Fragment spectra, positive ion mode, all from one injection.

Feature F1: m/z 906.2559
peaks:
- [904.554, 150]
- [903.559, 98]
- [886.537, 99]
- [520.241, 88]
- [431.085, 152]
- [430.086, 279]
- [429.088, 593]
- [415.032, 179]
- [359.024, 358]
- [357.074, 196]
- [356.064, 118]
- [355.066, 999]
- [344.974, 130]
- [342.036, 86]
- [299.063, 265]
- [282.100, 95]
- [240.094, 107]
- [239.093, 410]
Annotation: Reads as siloxane background ion. A better scan would help confirm this. It comes off at 11.6 min.

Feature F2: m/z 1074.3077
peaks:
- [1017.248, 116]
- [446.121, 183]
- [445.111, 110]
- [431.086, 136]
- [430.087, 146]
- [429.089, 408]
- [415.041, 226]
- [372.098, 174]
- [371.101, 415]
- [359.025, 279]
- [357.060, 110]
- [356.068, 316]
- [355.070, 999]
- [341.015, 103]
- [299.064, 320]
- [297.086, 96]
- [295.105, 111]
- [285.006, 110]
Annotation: Reads as siloxane background ion. It comes off at 11.7 min.

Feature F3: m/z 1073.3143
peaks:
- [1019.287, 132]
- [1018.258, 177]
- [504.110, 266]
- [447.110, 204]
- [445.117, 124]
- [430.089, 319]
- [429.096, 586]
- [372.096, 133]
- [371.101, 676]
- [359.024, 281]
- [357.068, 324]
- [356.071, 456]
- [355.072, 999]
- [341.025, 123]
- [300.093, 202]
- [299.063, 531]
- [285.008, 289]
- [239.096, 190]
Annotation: Reads as siloxane background ion. It comes off at 11.7 min.

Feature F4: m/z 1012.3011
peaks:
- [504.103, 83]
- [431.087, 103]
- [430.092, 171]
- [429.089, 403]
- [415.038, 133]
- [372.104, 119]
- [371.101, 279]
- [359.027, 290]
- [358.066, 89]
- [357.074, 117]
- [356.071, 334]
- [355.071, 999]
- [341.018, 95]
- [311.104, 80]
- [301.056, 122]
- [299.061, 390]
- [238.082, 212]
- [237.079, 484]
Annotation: Reads as siloxane background ion. It comes off at 11.7 min.

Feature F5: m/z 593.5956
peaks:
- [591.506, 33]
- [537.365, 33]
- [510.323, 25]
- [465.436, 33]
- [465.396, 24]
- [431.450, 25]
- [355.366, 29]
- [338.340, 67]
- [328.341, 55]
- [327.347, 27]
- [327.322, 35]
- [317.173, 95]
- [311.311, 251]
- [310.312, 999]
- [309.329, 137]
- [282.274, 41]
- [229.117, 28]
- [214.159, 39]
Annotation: Tentatively CCCCCCCCCCCCCCCCCC(=O)NCCNC(=O)CCCCCCCCCCCCCCCCC or a related isomer (C38H76N2O2, [M+H]+). A better scan would help confirm this. It comes off at 11.6 min.
Assigned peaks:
  310.312 C20H40NO+
  338.340 C22H44NO+
Structure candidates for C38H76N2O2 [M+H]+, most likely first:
  CCCCCCCCCCCCCCCCCC(=O)NCCNC(=O)CCCCCCCCCCCCCCCCC, p=52%
  CC(C)CCCCCCCCCCCCCCC(=O)NCCNC(=O)CCCCCCCCCCCCCCC(C)C, p=6%
  not listed, p=42%

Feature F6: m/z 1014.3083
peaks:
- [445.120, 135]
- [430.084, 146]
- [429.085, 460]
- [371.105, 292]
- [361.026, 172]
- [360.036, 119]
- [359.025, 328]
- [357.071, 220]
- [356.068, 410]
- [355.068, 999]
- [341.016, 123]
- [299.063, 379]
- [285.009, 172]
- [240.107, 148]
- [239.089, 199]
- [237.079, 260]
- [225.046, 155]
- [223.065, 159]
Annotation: Reads as siloxane background ion. It comes off at 11.8 min.

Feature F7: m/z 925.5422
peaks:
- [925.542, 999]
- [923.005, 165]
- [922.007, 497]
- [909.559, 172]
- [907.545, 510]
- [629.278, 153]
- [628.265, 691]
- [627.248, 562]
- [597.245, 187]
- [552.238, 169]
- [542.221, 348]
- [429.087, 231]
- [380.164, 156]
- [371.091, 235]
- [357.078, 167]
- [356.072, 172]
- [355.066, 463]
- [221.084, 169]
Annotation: Tentatively C=Cc1c(C)c2cc3nc(c4c5nc(cc6[nH]c(cc1[nH]2)c(C)c6CC)C(C)=C5C(=O)OC4(O)C(=O)OC)C(CCC(=O)OCC=C(C)CCCC(C)CCCC(C)CCCC(C)C)C3C or a related isomer (C55H74N4O7, [M+Na]+). A better scan would help confirm this. It comes off at 11.8 min.
Assigned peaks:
  221.084 C15H11NO+•
  355.066 C16H11N4O6+
  380.164 C26H22NO2+
  542.221 C35H30N2O4+•
  552.238 C34H34NO6+
  597.245 C35H34N4NaO4+
  627.248 C37H36N2NaO6+
  628.265 C38H39NNaO6+
  629.278 C40H39NO6+•
  925.542 C55H74N4NaO7+ precursor
Structure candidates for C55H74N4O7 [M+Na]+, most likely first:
  C=Cc1c(C)c2cc3nc(c4c5nc(cc6[nH]c(cc1[nH]2)c(C)c6CC)C(C)=C5C(=O)OC4(O)C(=O)OC)C(CCC(=O)OCC=C(C)CCCC(C)CCCC(C)CCCC(C)C)C3C, p=65%
  not listed, p=35%

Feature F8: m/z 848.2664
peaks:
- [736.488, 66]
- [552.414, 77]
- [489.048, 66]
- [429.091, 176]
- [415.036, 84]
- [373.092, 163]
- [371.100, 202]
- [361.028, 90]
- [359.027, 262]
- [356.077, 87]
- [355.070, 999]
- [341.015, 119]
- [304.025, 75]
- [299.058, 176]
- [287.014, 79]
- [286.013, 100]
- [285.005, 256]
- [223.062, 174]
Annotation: Reads as siloxane background ion. A better scan would help confirm this. It comes off at 11.5 min.

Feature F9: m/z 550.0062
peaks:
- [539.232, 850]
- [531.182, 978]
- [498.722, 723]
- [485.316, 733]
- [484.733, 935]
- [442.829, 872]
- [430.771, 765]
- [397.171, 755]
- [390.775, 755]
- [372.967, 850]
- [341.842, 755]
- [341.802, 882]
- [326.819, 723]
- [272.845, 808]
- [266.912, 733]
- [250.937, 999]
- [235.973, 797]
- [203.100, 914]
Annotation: Reads as inorganic or metal-containing ion. It comes off at 12.4 min.

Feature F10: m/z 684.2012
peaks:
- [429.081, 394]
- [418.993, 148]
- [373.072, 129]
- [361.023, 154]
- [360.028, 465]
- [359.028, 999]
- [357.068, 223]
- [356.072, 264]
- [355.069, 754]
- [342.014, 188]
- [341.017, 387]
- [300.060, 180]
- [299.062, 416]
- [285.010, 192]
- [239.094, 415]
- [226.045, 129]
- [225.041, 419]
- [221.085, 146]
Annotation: Reads as siloxane background ion. It comes off at 11.8 min.

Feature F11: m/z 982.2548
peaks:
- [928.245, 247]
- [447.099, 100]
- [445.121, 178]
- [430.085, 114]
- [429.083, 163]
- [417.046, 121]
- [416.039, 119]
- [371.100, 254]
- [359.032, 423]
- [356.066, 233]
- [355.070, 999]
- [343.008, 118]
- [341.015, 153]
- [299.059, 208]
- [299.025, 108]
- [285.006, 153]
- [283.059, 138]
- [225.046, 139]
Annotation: Reads as siloxane background ion. It comes off at 11.7 min.

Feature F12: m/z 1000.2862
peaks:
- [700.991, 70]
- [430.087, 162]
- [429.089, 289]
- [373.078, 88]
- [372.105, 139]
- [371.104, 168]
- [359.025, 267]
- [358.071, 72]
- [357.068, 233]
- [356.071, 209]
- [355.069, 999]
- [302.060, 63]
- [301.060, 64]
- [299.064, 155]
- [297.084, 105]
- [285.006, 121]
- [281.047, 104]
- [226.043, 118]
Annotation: Reads as siloxane background ion. A better scan would help confirm this. It comes off at 11.6 min.

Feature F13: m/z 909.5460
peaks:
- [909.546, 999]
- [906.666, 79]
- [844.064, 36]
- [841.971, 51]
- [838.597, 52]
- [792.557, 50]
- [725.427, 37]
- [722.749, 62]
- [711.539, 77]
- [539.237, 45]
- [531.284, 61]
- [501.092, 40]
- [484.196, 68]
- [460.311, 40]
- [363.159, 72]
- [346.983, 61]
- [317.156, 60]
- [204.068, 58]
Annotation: Ion formula probably C55H74N4NaO6+. This ion alone may not settle the call. It comes off at 12.0 min.

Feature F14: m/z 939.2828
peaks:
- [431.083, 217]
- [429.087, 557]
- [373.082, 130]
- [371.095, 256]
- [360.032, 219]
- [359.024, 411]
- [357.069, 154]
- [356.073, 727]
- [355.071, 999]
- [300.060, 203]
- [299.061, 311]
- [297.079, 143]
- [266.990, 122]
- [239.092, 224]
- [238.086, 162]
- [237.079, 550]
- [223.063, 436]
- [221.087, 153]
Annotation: Reads as siloxane background ion. It comes off at 11.5 min.

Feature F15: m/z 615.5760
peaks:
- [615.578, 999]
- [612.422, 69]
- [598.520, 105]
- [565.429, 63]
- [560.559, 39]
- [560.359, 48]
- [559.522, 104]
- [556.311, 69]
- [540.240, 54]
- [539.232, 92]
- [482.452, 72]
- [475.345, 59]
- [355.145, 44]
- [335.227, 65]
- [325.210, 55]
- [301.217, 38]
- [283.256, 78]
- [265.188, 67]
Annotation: Ion formula probably C38H76N2NaO2+. This ion alone may not settle the call. It comes off at 11.5 min.

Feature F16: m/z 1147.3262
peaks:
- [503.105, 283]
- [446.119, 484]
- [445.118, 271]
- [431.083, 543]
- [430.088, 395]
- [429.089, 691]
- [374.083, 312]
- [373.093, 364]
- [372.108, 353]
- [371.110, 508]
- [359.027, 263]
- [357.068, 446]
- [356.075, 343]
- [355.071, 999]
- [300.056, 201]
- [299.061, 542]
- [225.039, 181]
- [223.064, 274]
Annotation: Reads as siloxane background ion. It comes off at 11.9 min.

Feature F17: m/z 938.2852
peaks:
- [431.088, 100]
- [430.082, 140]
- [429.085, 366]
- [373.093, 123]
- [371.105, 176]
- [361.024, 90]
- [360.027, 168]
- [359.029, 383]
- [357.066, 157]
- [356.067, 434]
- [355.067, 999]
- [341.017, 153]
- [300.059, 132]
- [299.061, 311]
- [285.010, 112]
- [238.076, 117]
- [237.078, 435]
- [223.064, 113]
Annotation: Reads as siloxane background ion. It comes off at 11.5 min.

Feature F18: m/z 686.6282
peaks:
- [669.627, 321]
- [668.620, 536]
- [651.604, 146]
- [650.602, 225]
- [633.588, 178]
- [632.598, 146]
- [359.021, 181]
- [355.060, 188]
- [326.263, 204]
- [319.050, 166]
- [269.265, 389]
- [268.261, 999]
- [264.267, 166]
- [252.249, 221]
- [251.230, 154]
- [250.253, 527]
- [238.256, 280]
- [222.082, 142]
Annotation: Neutral losses: H2O to 668.620, 3 H2O to 632.598. Formula: undetermined. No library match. It comes off at 12.0 min.

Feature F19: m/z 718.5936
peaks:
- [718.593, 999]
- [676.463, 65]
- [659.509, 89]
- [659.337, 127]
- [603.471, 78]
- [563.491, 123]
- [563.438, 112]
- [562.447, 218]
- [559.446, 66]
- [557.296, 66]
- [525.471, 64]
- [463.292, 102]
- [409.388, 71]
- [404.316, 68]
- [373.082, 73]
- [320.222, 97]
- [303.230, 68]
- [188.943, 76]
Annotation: Ion formula probably C42H81NNaO6+. This ion alone may not settle the call. It comes off at 11.7 min.

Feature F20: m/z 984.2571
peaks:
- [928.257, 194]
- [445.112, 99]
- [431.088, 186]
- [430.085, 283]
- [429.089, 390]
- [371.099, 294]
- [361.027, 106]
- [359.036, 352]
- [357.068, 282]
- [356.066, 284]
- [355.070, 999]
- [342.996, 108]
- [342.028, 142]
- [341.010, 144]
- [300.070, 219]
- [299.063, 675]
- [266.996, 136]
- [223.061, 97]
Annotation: Reads as siloxane background ion. A better scan would help confirm this. It comes off at 11.7 min.

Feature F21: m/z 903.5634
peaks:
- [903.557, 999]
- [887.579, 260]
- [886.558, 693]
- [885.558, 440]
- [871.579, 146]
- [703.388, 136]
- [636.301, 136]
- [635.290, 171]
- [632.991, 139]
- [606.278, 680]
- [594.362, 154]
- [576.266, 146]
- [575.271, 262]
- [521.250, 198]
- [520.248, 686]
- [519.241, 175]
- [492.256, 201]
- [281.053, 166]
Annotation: Composition C55H75N4O7+; not identified further. A better scan would help confirm this. It comes off at 11.8 min.
Assigned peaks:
  281.053 C12H11NO7+•
  520.248 C34H34NO4+
  594.362 C42H46N2O+•
  635.290 C39H41NO7+•
  703.388 C43H51N4O5+
  886.558 C55H74N4O6+•
  903.557 C55H75N4O7+ precursor

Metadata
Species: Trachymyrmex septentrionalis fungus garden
Instrument: maXis
Sample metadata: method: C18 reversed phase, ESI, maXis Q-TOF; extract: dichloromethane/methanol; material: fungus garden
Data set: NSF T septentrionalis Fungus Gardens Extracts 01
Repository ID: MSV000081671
